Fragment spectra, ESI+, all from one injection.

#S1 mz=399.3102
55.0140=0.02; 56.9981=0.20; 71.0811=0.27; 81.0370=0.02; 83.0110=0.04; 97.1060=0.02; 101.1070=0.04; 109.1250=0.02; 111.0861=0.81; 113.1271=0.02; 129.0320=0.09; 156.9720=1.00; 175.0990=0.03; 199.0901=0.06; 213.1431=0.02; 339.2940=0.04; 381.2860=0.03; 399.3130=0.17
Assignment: Ion formula C23H43O5+; adduct and structure open. This scan alone may not settle the call. Much of the strong signal is not assigned to this ion. Eluted at 17.5 min.

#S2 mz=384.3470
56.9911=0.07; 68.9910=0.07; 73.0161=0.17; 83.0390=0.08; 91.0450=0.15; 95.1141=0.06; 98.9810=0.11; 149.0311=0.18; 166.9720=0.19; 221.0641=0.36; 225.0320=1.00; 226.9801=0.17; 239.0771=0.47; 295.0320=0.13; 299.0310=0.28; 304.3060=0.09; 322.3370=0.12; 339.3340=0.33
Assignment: Ion formula probably C23H46NO3+. Much of the strong signal is not assigned to this ion. Eluted at 17.5 min.

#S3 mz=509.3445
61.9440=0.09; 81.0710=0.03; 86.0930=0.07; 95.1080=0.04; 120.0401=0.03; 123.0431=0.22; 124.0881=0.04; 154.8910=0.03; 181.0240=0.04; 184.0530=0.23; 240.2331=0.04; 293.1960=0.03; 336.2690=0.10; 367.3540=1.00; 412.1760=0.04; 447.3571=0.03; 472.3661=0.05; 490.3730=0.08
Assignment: Ion formula probably C27H50NaO7+. Another ion of the same compound would help confirm this. Eluted at 17.5 min.

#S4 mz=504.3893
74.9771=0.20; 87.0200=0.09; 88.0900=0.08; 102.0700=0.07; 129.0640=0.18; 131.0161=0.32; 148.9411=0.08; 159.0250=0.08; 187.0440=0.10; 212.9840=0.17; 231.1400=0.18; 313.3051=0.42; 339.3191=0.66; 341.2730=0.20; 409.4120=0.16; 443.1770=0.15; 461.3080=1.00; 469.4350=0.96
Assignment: Ion formula C27H54NO7+; adduct and structure open. This scan alone may not settle the call. Much of the strong signal is not assigned to this ion. Eluted at 17.5 min.

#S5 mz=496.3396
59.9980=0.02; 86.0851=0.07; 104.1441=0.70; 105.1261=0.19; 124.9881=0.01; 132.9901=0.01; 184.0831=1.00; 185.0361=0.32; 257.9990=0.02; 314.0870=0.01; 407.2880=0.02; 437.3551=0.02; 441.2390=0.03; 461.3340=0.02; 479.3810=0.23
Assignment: Ion formula probably C24H51NO7P+. This scan alone may not settle the call. Eluted at 17.5 min.

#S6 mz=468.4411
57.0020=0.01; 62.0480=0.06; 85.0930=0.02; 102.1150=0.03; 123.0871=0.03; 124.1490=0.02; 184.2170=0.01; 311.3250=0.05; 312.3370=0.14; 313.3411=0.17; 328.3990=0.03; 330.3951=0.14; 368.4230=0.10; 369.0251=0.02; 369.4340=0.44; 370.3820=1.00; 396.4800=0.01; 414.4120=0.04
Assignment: Ion formula C29H58NO3+; adduct and structure open. This scan alone may not settle the call. Eluted at 17.5 min.

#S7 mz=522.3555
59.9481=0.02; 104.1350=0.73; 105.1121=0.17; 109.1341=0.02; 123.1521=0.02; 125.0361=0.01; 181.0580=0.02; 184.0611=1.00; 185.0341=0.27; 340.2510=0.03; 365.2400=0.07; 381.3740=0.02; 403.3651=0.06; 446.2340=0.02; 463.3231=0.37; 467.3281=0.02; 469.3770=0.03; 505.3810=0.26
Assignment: Ion formula C26H53NO7P+; adduct and structure open. This scan alone may not settle the call. Much of the strong signal is not assigned to this ion. Eluted at 17.5 min.

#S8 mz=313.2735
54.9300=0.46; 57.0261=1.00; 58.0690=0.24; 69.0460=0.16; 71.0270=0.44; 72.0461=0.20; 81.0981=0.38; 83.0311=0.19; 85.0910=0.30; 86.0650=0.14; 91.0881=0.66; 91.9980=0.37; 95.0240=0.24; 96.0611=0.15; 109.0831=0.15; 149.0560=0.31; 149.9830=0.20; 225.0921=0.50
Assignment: Ion formula C19H37O3+; adduct and structure open. This scan alone may not settle the call. Much of the strong signal is not assigned to this ion. Eluted at 17.6 min.

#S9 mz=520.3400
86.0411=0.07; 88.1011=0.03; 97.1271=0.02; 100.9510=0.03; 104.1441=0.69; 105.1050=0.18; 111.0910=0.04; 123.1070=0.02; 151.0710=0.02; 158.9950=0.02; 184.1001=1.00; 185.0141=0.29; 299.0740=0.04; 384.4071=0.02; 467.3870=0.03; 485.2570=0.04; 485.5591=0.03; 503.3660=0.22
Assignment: Ion formula probably C26H51NO7P+. Eluted at 17.6 min.

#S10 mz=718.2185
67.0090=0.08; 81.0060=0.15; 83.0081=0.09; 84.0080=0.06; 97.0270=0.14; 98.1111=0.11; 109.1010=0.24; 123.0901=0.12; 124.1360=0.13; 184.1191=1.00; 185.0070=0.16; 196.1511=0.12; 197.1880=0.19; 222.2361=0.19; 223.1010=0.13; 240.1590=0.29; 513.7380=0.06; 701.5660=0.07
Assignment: No confident formula. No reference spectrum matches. Eluted at 17.6 min.

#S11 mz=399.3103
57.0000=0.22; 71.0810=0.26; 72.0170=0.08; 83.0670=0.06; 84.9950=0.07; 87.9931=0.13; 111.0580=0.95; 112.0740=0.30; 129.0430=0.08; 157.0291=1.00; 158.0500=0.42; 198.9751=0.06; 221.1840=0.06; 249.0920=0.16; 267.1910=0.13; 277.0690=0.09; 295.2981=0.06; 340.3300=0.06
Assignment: Ion formula C23H43O5+; adduct and structure open. This scan alone may not settle the call. Much of the strong signal is not assigned to this ion. Eluted at 17.6 min.

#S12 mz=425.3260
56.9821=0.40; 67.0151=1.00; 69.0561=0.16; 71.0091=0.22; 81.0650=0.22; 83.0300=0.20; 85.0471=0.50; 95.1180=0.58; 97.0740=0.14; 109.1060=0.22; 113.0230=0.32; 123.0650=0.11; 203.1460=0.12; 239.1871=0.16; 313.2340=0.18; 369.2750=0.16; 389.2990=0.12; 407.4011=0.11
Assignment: Ion formula C25H45O5+; adduct and structure open. This scan alone may not settle the call. Much of the strong signal is not assigned to this ion. Eluted at 17.6 min.

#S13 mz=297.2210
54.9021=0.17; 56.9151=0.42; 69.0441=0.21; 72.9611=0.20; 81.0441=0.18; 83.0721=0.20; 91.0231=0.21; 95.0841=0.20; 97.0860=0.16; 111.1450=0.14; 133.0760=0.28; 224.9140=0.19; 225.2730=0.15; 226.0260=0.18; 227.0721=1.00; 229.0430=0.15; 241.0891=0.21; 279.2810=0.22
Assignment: No confident formula. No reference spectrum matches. Eluted at 17.6 min.

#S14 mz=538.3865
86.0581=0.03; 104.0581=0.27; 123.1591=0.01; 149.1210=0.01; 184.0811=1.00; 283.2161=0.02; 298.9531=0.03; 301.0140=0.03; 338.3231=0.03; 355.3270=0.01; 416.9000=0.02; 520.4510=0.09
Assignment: Ion formula probably C27H57NO7P+. This scan alone may not settle the call. Eluted at 17.6 min.

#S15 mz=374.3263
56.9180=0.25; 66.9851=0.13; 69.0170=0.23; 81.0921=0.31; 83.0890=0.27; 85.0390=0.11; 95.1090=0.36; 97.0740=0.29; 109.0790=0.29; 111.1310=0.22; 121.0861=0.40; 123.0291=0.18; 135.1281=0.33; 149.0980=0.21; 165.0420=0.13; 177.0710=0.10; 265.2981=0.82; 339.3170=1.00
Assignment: Ion formula probably C21H44NO4+. Much of the strong signal is not assigned to this ion. Eluted at 17.6 min.

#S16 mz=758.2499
72.9700=0.05; 86.0590=0.05; 95.0140=0.06; 96.0600=0.06; 135.0430=0.05 (C8H7O2+); 148.9530=0.06; 154.0360=0.08; 184.0511=1.00 (C12H8O2+•); 221.0830=0.08; 239.1290=0.06; 262.2141=0.12; 280.2000=0.55; 299.0551=0.21 (C16H11O6+); 355.0560=0.09; 358.9440=0.16; 414.9091=0.08; 426.9171=0.05; 429.0490=0.04 (C13H17O16+)
Assignment: Ion formula probably C33H44NO19+. This scan alone may not settle the call. Eluted at 17.6 min.

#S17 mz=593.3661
66.9820=0.05; 123.0520=0.04; 169.0401=0.11; 184.0890=0.04; 239.1981=0.04 (C13H28NaO2+); 284.8281=0.04; 319.0690=0.11; 337.1490=0.30 (C14H25O9+); 425.2850=0.19 (C22H42NaO6+); 425.6741=0.06; 441.2851=0.06 (C24H41O7+); 447.3080=0.93; 463.3101=1.00; 533.4840=0.05; 557.4120=0.05; 575.2740=0.04; 575.5780=0.06
Assignment: Ion formula probably C31H54NaO9+. This scan alone may not settle the call. Eluted at 17.6 min.

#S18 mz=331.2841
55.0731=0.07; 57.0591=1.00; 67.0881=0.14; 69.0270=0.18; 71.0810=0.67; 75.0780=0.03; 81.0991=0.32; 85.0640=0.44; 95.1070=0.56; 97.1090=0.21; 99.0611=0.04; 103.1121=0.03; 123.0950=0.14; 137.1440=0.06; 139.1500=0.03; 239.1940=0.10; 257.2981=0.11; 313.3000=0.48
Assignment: Ion formula probably C19H39O4+. Much of the strong signal is not assigned to this ion. Eluted at 17.6 min.

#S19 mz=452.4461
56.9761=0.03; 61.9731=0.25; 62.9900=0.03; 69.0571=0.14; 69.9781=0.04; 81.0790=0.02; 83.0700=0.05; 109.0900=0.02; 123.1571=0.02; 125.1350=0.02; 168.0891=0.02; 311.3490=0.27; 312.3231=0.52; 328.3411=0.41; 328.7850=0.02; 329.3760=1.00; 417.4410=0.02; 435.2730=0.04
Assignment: Ion formula C29H58NO2+; adduct and structure open. This scan alone may not settle the call. Eluted at 17.6 min.

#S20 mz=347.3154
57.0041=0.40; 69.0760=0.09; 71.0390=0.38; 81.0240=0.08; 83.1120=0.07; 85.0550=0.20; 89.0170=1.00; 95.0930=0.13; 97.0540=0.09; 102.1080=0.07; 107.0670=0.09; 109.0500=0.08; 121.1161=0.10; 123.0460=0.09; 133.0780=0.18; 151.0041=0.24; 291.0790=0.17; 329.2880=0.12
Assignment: Ion formula C20H43O4+; adduct and structure open. This scan alone may not settle the call. Much of the strong signal is not assigned to this ion. Eluted at 17.6 min.

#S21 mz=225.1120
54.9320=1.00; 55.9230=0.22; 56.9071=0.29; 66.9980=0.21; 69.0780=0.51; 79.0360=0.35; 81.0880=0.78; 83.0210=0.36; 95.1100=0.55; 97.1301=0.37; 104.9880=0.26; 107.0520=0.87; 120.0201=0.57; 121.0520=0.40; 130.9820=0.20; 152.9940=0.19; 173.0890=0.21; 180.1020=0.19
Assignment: Ion formula C12H17O4+; adduct and structure open. This scan alone may not settle the call. Much of the strong signal is not assigned to this ion. Eluted at 17.6 min.

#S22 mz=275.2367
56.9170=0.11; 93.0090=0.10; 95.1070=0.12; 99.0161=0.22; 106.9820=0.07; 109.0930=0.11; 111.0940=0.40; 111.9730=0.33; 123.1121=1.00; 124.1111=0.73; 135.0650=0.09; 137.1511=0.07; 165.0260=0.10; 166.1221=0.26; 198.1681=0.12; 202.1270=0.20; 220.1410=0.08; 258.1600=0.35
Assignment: No confident formula. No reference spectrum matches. Eluted at 17.6 min.

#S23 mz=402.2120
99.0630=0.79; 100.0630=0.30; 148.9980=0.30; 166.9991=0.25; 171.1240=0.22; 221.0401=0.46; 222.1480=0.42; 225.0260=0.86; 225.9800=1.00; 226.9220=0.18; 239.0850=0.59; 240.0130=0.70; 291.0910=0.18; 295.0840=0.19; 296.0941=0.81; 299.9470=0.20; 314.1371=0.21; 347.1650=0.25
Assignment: Likely siloxane background ion. This scan alone may not settle the call. Eluted at 17.6 min.

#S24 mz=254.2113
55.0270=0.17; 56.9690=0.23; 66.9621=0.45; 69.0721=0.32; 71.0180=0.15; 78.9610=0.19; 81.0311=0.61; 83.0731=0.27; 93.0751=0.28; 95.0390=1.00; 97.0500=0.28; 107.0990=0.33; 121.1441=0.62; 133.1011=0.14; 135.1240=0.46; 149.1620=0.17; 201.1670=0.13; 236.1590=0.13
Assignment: Ion formula probably C15H28NO2+. Much of the strong signal is not assigned to this ion. Eluted at 17.6 min.

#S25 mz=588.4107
67.0391=0.04; 83.1171=0.01; 85.0620=0.04; 88.1141=0.06; 95.0650=0.03; 100.9520=0.01; 111.0760=0.04; 112.9491=0.04; 123.1230=0.02; 129.0580=0.02; 185.0220=0.28; 187.1060=0.08; 297.0760=0.03; 313.3250=0.26; 315.1580=0.21 (C19H23O4+); 425.3400=1.00 (C29H45O2+); 441.3061=0.34 (C21H45O9+); 553.3051=0.03
Assignment: Ion formula probably C31H58NO9+. Another ion of the same compound would help confirm this. Eluted at 17.6 min.

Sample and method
Organism: Homo sapiens
Instrument: Orbitrap Eclipse
Method: MS/MS in quadrupole linear ion trap
Material: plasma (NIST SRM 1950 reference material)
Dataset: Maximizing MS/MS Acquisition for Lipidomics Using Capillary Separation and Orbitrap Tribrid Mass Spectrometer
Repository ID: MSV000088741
